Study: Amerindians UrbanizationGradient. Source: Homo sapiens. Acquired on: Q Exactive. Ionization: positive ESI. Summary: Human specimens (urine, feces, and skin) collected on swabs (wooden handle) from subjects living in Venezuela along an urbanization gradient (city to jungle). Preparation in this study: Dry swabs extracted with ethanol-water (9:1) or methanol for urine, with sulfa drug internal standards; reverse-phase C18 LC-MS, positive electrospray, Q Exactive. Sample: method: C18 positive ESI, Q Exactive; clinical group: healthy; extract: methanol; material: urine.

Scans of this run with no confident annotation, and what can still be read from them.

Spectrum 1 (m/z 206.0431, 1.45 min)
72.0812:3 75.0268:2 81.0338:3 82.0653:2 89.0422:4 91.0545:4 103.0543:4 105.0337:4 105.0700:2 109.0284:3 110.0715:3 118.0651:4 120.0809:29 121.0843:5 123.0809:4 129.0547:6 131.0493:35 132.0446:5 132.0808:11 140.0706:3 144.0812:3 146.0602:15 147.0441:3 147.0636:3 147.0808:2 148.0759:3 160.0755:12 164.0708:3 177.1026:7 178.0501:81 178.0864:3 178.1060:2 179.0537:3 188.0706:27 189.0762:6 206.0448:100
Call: Small ions: 103.0543 C8H7+.

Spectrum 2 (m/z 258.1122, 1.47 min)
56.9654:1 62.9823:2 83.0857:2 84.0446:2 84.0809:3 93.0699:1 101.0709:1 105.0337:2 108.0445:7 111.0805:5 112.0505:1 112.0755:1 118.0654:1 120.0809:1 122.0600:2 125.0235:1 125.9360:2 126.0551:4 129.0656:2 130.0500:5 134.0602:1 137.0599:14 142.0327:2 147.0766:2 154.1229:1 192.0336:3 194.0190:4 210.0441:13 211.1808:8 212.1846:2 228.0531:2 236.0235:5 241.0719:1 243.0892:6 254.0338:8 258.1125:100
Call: Best ion formula, uncertain: C15H16NO3+.

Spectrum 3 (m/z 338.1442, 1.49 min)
67.0546:2 81.0702:11[C6H9+] 84.0446:2 85.0286:1 85.0650:21[C5H9O+] 88.0394:2 105.0338:4 109.0650:15[C7H9O+] 115.0754:1 120.0114:3 120.0810:9 127.0507:2 127.0755:100[C7H11O2+] 128.0788:3 141.0183:6[C6H5O4+] 145.0612:3 145.0862:3 161.0708:2 162.0549:4 163.0391:11[C9H7O3+] 163.0626:1 163.0740:2 166.0864:7[C9H12NO2+] 173.0558:1 196.0274:1 214.0388:2 223.1079:1 236.0237:1 240.0182:3 257.0915:1 258.0281:4 274.1183:2
Call: Likely formula C13H20O9 ([M+NH4]+, ion C13H24NO9+). (p = 0.85)

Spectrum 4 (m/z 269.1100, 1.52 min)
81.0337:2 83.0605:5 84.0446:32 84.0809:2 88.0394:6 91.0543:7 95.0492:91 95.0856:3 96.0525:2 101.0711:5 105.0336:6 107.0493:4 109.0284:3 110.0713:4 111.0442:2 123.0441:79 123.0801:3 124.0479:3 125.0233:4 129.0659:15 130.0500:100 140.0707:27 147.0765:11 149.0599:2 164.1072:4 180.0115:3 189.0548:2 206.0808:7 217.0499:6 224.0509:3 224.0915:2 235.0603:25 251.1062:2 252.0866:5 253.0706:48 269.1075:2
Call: Small ions: 147.0765 C5H11N2O3+, 130.0500 C5H8NO3+, 129.0659 C5H9N2O2+, 101.0711 C4H9N2O+, 95.0492 C6H7O+, 91.0543 C7H7+, 88.0394 C3H6NO2+, 84.0446 C4H6NO+.

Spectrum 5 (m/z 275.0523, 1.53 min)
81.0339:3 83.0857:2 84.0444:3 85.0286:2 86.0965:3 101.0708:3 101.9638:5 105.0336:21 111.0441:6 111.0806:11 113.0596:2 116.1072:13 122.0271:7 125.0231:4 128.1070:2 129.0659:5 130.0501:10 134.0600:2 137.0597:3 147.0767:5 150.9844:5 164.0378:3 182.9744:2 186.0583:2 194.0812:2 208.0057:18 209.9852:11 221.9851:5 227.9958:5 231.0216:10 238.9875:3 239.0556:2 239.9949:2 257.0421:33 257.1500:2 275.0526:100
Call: The ion is C12H12NaO6+. This ion alone may not settle the call.

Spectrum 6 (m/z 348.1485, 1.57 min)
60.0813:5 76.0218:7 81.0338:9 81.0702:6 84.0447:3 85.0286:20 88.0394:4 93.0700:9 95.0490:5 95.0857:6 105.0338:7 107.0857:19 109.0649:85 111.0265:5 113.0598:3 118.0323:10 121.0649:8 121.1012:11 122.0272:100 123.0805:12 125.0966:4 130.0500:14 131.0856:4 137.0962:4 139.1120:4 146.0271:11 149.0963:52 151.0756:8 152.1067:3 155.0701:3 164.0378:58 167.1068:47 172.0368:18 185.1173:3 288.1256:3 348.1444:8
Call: Candidate ion formulas, none certain: C15H26NO6S+, score 0.56. If right, neutral C15H25NO6S, [M+H]+. Under C15H26NO6S+: peaks explained: 167.1068 C10H15O2+, 164.0378 C5H10NO3S+, 151.0756 C9H11O2+, 149.0963 C10H13O+, 146.0271 C5H8NO2S+, 131.0856 C10H11+, 130.0500 C5H8NO3+, 123.0805 C8H11O+, 122.0272 C3H8NO2S+, 121.1012 C9H13+, 121.0649 C8H9O+, 118.0323 C4H8NOS+, 111.0265 C6H7S+, 109.0649 C7H9O+, 107.0857 C8H11+, 105.0338 C7H5O+, 95.0857 C7H11+, 95.0490 C6H7O+, 93.0700 C7H9+, 85.0286 C4H5O2+, 81.0702 C6H9+, 81.0338 C5H5O+, 76.0218 C2H6NS+, 60.0813 C3H10N+.

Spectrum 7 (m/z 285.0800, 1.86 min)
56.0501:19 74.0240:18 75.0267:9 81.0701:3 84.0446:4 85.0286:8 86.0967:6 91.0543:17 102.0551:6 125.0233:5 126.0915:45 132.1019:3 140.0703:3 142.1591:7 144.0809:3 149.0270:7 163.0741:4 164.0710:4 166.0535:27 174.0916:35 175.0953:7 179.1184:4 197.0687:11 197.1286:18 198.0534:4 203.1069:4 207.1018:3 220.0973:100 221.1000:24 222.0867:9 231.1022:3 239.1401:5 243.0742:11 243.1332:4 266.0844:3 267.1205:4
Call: Small ions: 102.0551 C4H8NO2+, 91.0543 C7H7+, 85.0286 C4H5O2+, 74.0240 C2H4NO2+, 56.0501 C3H6N+.

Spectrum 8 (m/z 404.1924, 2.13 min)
73.0288:4 81.0700:6[C6H9+] 85.0286:13[C4H5O2+] 95.0856:5[C7H11+] 107.0857:5[C8H11+] 110.0602:6[C6H8NO+] 113.0234:7[C5H5O3+] 121.1014:5[C9H13+] 123.1169:28[C9H15+] 131.0342:5[C5H7O4+] 133.1015:5[C10H13+] 137.1324:4 141.0183:8[C6H5O4+] 147.1171:4 149.1325:4 151.0757:6[C9H11O2+] 159.0290:3 164.1431:5[C11H18N+] 165.1277:16[C11H17O+] 173.1331:4[C13H17+] 182.1542:100[C11H20NO+] 183.1577:4 191.1431:7[C13H19O+] 193.0864:7[C11H13O3+] 209.1540:5[C13H21O2+] 210.1487:10[C12H20NO2+] 211.0968:4 224.1650:4 227.0818:13 228.0845:4 228.1597:79[C12H22NO3+] 229.1628:5 252.1600:5[C14H22NO3+] 270.1700:10[C14H24NO4+] 386.1813:7[C18H28NO8+] 404.1921:24[C18H30NO9+ (precursor)]
Call: Best ion formula, uncertain: C18H30NO9+. (p = 0.61)

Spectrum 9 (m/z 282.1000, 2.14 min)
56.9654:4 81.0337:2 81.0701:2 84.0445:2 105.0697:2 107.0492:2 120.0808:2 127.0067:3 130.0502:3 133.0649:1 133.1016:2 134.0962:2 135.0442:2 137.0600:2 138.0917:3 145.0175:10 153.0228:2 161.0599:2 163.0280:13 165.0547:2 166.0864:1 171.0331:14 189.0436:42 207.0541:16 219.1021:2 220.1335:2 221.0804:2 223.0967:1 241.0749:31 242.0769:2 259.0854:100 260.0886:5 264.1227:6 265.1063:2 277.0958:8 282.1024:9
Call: Likely metal adduct ion. (p = 0.68)

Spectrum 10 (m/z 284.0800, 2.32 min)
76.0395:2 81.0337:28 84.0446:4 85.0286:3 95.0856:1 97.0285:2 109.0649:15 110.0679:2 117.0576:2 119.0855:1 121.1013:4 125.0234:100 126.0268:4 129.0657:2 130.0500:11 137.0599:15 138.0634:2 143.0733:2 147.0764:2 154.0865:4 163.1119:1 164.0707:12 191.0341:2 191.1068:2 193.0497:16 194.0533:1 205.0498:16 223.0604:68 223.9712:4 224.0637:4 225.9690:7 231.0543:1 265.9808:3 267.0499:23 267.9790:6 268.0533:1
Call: Small ions: 130.0500 C5H8NO3+, 125.0234 C6H5O3+, 109.0649 C7H9O+, 81.0337 C5H5O+.

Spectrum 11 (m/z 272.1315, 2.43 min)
55.0548:3 57.0340:2 60.0813:7[C3H10N+] 67.0546:3 69.0704:2 70.0655:3 81.0701:9[C6H9+] 83.0858:7[C6H11+] 85.0286:100[C4H5O2+] 86.0966:3 88.0395:58[C3H6NO2+] 93.0700:4 95.0492:2 95.0856:4 97.0649:8[C6H9O+] 105.0701:2 107.0856:18[C8H11+] 109.0649:69[C7H9O+] 109.1013:15[C8H13+] 111.0805:12[C7H11O+] 116.0707:14[C5H10NO2+] 122.0271:23[C3H8NO2S+] 123.0805:14[C8H11O+] 123.1169:16[C9H15+] 125.0962:4 128.1072:3 129.0912:4[C7H13O2+] 132.0119:2 133.1013:6[C10H13+] 144.1019:3 151.1120:39[C10H15O+] 157.0499:2 183.0838:3 185.0996:10[C10H17OS+] 213.1124:23 272.1311:13[C13H22NO3S+ (precursor)]
Call: Best ion formula, uncertain: C13H22NO3S+. This ion alone may not settle the call. (p = 0.67)

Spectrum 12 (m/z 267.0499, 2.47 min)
53.0392:1 79.0181:2 81.0338:20[C5H5O+] 81.0700:1 84.0446:1 91.0544:1 95.0130:1 97.0285:3 109.0285:2 120.0812:1 123.0078:2 125.0235:100[C6H5O3+] 126.0270:2 130.0500:4 131.0537:2 132.0444:2 135.0806:1 137.0235:2 137.0600:2 151.0755:2 154.0624:1 169.0864:2 175.0755:2 177.0549:1 191.0340:3 193.0498:6[C10H9O4+] 197.0810:39 203.1064:1 205.0499:21[C11H9O4+] 206.0526:1 207.1020:3 223.0605:39[C11H11O5+] 224.0642:2 235.0969:3 249.1118:1 267.0500:14[C12H11O7+ (precursor)]
Call: Best ion formula, uncertain: C12H11O7+. (p = 0.59).
Possible structures for C12H10O7 [M+H]+ (probability): Bifuhalol, Oc1cc(O)c(Oc2cc(O)c(O)c(O)c2)c(O)c1, p=0.31; 2-(2,3,5-trihydroxyphenoxy)benzene-1,3,5-triol, Oc1cc(O)c(Oc2cc(O)cc(O)c2O)c(O)c1, p=0.05; 5-(3,4,5-trihydroxyphenoxy)benzene-1,2,3-triol, Oc1cc(Oc2cc(O)c(O)c(O)c2)cc(O)c1O, p=0.04; O=C(O)c1ccc(COCc2ccc(C(=O)O)o2)o1, p=0.03; something else, p=0.57

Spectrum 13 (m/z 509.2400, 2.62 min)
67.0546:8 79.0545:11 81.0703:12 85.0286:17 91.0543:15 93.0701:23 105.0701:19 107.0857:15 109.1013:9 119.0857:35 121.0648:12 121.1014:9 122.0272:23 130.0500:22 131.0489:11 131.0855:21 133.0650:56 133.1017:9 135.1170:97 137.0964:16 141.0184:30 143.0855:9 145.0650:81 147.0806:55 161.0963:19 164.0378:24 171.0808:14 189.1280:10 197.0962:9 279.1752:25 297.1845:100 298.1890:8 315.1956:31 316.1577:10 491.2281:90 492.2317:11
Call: Candidate ion formulas, none certain: C27H33N4O6+, score 0.35. Precursor loses H2O to 491.2281. Small ions: 143.0855 C11H11+, 137.0964 C9H13O+, 135.1170 C10H15+, 133.1017 C10H13+, 131.0855 C10H11+, 130.0500 C5H8NO3+, 121.1014 C9H13+, 119.0857 C9H11+, 109.1013 C8H13+, 107.0857 C8H11+, 105.0701 C8H9+, 93.0701 C7H9+, 91.0543 C7H7+, 85.0286 C4H5O2+, 81.0703 C6H9+, 79.0545 C6H7+, 67.0546 C5H7+.

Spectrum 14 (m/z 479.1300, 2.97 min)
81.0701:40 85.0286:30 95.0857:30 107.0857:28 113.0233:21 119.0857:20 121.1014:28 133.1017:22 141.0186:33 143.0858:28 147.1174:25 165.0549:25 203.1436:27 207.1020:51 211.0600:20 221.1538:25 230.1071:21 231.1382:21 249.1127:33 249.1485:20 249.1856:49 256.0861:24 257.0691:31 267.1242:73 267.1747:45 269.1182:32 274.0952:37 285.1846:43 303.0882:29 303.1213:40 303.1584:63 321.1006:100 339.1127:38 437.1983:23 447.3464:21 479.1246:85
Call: Candidate ion formulas, none certain: C22H27N2O6S2+, score 0.11. Small ions: 147.1174 C11H15+, 143.0858 C11H11+, 133.1017 C10H13+, 121.1014 C9H13+, 119.0857 C9H11+, 113.0233 C5H5O3+, 107.0857 C8H11+, 95.0857 C7H11+, 85.0286 C4H5O2+, 81.0701 C6H9+.

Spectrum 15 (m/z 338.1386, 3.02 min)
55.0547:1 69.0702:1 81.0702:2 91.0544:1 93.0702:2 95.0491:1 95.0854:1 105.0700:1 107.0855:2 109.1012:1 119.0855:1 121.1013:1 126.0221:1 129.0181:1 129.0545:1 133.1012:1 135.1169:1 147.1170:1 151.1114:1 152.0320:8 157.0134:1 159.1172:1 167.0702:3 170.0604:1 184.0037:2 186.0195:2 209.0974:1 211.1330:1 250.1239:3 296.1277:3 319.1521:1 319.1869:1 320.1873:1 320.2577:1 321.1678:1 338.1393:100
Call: Candidate ion formulas, none certain: C12H24N3O6S+, score 0.09. Precursor loses C2H2O to 296.1277, C5H7NO3 to 209.0974. Small ions: 159.1172 C12H15+, 147.1170 C11H15+, 135.1169 C10H15+, 133.1012 C10H13+, 121.1013 C9H13+, 119.0855 C9H11+, 109.1012 C8H13+, 107.0855 C8H11+, 105.0700 C8H9+, 95.0854 C7H11+, 93.0702 C7H9+, 91.0544 C7H7+, 81.0702 C6H9+, 69.0702 C5H9+, 55.0547 C4H7+.

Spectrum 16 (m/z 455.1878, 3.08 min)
85.0285:1 86.0968:3 93.0547:2 95.0492:2 137.0601:4[C8H9O2+] 151.0757:3 165.0912:14[C10H13O2+] 215.1043:3 261.1120:2 261.1472:4 278.1744:7 279.1567:100[C14H24NaO4+] 279.1905:7 280.1594:8 455.1859:10[C20H32NaO10+ (precursor)]
Call: Likely formula C20H32O10 ([M+Na]+, ion C20H32NaO10+). (p = 0.74)
